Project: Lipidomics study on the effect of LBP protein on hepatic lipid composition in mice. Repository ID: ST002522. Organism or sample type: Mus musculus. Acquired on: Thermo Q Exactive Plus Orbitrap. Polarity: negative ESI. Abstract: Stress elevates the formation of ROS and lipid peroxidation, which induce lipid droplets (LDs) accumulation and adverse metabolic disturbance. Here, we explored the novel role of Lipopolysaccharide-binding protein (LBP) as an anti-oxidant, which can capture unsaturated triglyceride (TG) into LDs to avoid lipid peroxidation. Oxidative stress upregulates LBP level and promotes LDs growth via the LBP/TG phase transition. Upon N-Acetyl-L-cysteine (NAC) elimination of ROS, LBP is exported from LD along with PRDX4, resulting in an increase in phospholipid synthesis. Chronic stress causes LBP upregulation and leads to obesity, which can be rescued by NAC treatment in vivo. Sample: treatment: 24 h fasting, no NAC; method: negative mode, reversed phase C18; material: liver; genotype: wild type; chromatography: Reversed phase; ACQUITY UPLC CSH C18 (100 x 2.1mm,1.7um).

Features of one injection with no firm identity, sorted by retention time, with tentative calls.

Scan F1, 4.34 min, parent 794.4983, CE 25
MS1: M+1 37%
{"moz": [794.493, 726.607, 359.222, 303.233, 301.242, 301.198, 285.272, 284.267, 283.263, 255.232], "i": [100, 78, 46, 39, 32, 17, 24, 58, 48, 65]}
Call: Best ion formula, uncertain: C43H73NO10P-. Likely class: Glycerophospholipids.
Annotated peaks: 255.232 = C16H31O2-; 283.263 = C18H35O2-; 303.233 = C20H31O2-; 359.222 = C22H31O4-; 794.493 = C43H73NO10P- precursor

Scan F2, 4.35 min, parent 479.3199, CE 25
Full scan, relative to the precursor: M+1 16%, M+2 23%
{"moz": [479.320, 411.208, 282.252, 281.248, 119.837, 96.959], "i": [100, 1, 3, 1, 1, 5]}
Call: Likely formula C28H48O4S ([M-H]-, ion C28H47O4S-).

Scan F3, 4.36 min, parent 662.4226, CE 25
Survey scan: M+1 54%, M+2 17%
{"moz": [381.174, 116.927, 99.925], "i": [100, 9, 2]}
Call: Candidate ion formulas, none certain: C44H56NO4- (64% of fragment height). If right, neutral C44H57NO4, [M-H]-.
